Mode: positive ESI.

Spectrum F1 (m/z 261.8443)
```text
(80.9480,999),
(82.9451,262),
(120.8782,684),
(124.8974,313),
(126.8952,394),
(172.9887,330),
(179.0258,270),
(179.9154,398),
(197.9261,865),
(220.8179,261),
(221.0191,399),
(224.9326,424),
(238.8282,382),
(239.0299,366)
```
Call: Reads as inorganic or metal-containing ion. RT 42 s.

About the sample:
Source given for the study: environmental samples
Acquired on: Q Exactive
Preparation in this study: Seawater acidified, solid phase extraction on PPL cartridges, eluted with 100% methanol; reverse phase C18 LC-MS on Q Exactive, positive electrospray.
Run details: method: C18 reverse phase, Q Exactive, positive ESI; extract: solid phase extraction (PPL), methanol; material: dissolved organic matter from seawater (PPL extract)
Study: Lab ETNP 2017 and 2018
